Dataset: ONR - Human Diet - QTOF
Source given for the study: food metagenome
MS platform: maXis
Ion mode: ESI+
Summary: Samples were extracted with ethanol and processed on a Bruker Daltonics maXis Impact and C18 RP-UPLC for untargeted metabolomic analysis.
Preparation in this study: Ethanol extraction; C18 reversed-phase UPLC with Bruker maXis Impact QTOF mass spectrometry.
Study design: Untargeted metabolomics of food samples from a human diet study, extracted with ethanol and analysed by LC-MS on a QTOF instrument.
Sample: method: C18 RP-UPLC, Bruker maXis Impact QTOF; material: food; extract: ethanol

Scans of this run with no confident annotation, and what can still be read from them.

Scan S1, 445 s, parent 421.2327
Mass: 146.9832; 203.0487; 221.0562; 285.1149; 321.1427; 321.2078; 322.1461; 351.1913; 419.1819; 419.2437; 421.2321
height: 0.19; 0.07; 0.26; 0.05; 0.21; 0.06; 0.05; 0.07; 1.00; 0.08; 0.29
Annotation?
The ion is C18H39NaO7P+. This scan alone may not settle the call.

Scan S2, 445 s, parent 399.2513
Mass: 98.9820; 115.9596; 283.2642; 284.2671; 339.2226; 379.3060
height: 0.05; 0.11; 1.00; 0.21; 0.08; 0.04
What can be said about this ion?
The ion is C18H40O7P+. This scan alone may not settle the call. Much of the strong signal is not assigned to this ion.

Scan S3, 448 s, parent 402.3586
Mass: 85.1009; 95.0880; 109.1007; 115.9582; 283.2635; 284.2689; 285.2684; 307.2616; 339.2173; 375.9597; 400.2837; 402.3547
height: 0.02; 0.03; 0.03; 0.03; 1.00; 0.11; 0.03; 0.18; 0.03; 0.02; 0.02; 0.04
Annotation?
The ion is C23H48NO4+. This scan alone may not settle the call. Confidence 0.94.
Annotated peaks: 283.2635: C18H35O2+; 402.3547: C23H48NO4+ precursor

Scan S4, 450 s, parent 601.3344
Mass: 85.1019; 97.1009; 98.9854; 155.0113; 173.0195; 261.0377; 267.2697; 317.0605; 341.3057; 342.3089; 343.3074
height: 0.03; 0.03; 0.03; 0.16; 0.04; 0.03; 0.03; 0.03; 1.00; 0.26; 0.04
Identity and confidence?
A weak lead: LPI 18:0, C27H53O12P, [M+H]+. This scan alone may not settle the call. Confidence 0.51.
Annotated peaks: 155.0113: C3H8O5P+; 341.3057: C21H41O3+

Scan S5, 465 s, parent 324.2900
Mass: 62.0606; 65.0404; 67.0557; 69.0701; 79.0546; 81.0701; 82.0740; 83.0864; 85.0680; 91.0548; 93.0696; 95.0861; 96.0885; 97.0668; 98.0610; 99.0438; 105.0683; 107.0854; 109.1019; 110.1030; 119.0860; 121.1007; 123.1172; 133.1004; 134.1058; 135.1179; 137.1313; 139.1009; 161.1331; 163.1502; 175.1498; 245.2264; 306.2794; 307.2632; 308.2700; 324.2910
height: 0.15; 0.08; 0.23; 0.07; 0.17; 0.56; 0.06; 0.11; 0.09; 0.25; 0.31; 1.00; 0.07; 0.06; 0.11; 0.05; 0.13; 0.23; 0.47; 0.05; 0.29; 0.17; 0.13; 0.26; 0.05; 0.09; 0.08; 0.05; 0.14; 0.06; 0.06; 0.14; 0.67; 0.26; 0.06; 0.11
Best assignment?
Ion C20H38NO2+, likely [M+H]+ of C20H37NO2; structure open. Confidence 0.98.
Annotated peaks: 62.0606: C2H8NO+; 69.0701: C5H9+; 79.0546: C6H7+; 81.0701: C6H9+; 83.0864: C6H11+; 91.0548: C7H7+; 93.0696: C7H9+; 95.0861: C7H11+; 98.0610: C5H8NO+; 99.0438: C5H7O2+; 107.0854: C8H11+; 109.1019: C8H13+; 119.0860: C9H11+; 121.1007: C9H13+; 123.1172: C9H15+; 133.1004: C10H13+; 161.1331: C12H17+; 245.2264: C18H29+ (loss of C2H9NO2); 306.2794: C20H36NO+ (loss of H2O); 307.2632: C20H35O2+ (loss of NH3); 324.2910: C20H38NO2+ precursor

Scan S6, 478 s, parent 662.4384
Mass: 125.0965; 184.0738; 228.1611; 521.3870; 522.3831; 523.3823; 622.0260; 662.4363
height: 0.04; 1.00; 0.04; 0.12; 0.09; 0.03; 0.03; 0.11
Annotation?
A weak lead: PS O-28:2, C34H64NO9P, [M+H]+. This scan alone may not settle the call. Confidence 0.62.
Annotated peaks: 125.0965: C8H13O+; 184.0738: C5H15NO4P+; 662.4363: C34H65NO9P+ precursor

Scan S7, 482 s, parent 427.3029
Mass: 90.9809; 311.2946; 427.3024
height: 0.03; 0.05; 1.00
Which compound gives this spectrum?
Ion C22H44NaO6+, likely [M+Na]+ of C22H44O6; structure open. Likely class: Glycerolipids. This ion alone may not settle the call. Confidence 0.89.
Annotated peaks: 311.2946: C20H39O2+; 427.3024: C22H44NaO6+ precursor

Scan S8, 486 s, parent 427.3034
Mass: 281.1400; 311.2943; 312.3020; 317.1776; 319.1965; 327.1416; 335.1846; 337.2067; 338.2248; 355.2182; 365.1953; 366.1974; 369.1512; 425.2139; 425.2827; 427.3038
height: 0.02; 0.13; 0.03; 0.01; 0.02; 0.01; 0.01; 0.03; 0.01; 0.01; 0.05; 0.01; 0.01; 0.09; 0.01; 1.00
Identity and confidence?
The ion is C22H44NaO6+. This ion alone may not settle the call.

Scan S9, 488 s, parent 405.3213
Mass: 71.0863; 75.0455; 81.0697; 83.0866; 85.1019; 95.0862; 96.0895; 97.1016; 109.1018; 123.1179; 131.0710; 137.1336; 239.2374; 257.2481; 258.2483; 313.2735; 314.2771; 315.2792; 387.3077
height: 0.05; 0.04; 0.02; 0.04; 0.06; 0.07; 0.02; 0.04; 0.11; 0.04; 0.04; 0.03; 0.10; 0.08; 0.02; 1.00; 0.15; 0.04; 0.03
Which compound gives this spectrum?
Tentatively [3-(2,3-dihydroxypropoxy)-2-hydroxypropyl] hexadecanoate, CCCCCCCCCCCCCCCC(=O)OCC(O)COCC(O)CO or a related isomer (C22H44O6, [M+H]+). Confidence 0.51.
Annotated peaks: 71.0863: C5H11+; 85.1019: C6H13+; 95.0862: C7H11+; 109.1018: C8H13+; 239.2374: C16H31O+; 257.2481: C16H33O2+; 313.2735: C19H37O3+ (loss of C3H8O3)
Chance of each structure for C22H44O6 [M+H]+: [3-(2,3-dihydroxypropoxy)-2-hydroxypropyl] hexadecanoate, CCCCCCCCCCCCCCCC(=O)OCC(O)COCC(O)CO 0.29; CCCCCCCCCCCCCCCC(=O)OC(CO)COCC(O)CO (in silico) 0.03; something else 0.68

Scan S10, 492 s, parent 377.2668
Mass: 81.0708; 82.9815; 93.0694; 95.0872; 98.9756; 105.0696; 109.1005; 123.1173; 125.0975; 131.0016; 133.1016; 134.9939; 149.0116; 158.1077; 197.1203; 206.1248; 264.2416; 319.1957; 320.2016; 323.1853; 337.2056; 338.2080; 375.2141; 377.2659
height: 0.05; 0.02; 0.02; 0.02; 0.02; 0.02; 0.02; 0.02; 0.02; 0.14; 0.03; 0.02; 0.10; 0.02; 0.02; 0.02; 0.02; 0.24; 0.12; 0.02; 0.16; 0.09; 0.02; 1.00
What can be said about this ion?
The ion is C21H38NaO4+. This ion alone may not settle the call.

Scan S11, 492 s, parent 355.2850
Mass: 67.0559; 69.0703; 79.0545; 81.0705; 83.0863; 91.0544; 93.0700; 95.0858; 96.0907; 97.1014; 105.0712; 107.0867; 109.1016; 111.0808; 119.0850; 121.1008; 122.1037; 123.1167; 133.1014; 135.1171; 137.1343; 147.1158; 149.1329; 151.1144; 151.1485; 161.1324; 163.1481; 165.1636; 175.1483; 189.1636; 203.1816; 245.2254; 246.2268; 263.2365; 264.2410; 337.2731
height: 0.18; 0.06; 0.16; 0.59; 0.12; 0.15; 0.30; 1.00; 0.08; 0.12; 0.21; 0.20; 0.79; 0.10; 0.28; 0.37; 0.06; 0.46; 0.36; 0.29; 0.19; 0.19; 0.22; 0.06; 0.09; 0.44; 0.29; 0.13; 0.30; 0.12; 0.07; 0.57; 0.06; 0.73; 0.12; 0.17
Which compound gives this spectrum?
Ion C21H39O4+, likely [M+H]+ of C21H38O4; structure open. Confidence 0.95.
Annotated peaks: 69.0703: C5H9+; 79.0545: C6H7+; 81.0705: C6H9+; 83.0863: C6H11+; 91.0544: C7H7+; 93.0700: C7H9+; 95.0858: C7H11+; 97.1014: C7H13+; 109.1016: C8H13+; 111.0808: C7H11O+; 119.0850: C9H11+; 121.1008: C9H13+; 123.1167: C9H15+; 133.1014: C10H13+; 135.1171: C10H15+; 149.1329: C11H17+; 151.1485: C11H19+; 161.1324: C12H17+; 163.1481: C12H19+; 165.1636: C12H21+; 175.1483: C13H19+; 189.1636: C14H21+; 245.2254: C18H29+; 263.2365: C18H31O+ (loss of C3H8O3); 337.2731: C21H37O3+ (loss of H2O)

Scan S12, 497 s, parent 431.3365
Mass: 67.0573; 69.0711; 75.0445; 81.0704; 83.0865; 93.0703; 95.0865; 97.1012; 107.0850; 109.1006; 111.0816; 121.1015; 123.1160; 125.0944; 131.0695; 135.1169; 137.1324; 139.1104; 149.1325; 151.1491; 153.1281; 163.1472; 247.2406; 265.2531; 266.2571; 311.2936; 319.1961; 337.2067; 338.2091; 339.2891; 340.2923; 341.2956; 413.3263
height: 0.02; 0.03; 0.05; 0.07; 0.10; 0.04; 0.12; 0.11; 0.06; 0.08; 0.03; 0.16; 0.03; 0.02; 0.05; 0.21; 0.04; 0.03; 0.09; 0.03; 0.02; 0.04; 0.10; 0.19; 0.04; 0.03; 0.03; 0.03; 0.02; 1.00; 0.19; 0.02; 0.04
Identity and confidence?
Tentatively [2-(2,3-dihydroxypropoxy)-3-hydroxypropyl] octadec-9-enoate, CCCCCCCCC=CCCCCCCCC(=O)OCC(CO)OCC(O)CO or a related isomer (C24H46O6, [M+H]+). Confidence 0.52.
Annotated peaks: 75.0445: C3H7O2+; 81.0704: C6H9+; 83.0865: C6H11+; 95.0865: C7H11+; 97.1012: C7H13+; 107.0850: C8H11+; 109.1006: C8H13+; 121.1015: C9H13+; 131.0695: C6H11O3+; 135.1169: C10H15+; 149.1325: C11H17+; 163.1472: C12H19+; 265.2531: C18H33O+; 339.2891: C21H39O3+ (loss of C3H8O3)
Chance of each structure for C24H46O6 [M+H]+: Diglyceryl monooleate, CCCCCCCCC=CCCCCCCCC(=O)OCC(O)COCC(O)CO 0.18; [2-(2,3-dihydroxypropoxy)-3-hydroxypropyl] octadec-9-enoate, CCCCCCCCC=CCCCCCCCC(=O)OCC(CO)OCC(O)CO 0.15; CCCCCCCCC=CCCCCCCCC(=O)OC(CO)COCC(O)CO 0.10; something else 0.57

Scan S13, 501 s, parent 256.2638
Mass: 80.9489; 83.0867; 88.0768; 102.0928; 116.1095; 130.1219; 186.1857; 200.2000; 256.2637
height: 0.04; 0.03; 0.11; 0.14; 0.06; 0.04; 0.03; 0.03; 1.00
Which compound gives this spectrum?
The ion is C16H34NO+. This scan alone may not settle the call.

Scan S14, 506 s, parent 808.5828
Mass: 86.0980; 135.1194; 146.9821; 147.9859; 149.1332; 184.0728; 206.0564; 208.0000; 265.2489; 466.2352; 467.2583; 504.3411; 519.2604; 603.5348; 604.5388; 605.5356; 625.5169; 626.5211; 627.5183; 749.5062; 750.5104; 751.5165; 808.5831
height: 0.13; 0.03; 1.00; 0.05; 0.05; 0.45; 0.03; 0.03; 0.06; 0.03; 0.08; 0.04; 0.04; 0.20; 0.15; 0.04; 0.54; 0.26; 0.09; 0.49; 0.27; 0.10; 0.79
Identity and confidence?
Ion C44H84NNaO8P+, likely [M+Na]+ of C44H84NO8P; structure open. Confidence 0.70.
Annotated peaks: 146.9821: C2H5NaO4P+; 149.1332: C11H17+; 603.5348: C39H71O4+; 808.5831: C44H84NNaO8P+ precursor

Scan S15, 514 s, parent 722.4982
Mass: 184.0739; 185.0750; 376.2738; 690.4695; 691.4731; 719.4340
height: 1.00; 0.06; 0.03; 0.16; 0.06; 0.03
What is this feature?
Ion C37H73NO10P+, likely [M+H]+ of C37H72NO10P; structure open. Confidence 0.98.
Annotated peaks: 184.0739: C5H15NO4P+; 690.4695: C36H69NO9P+ (loss of CH4O)

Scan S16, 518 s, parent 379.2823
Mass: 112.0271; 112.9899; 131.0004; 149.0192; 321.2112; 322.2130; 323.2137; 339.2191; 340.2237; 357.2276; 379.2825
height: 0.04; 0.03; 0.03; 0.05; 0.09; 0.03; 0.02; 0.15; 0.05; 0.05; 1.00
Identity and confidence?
The ion is C21H40NaO4+. This ion alone may not settle the call.
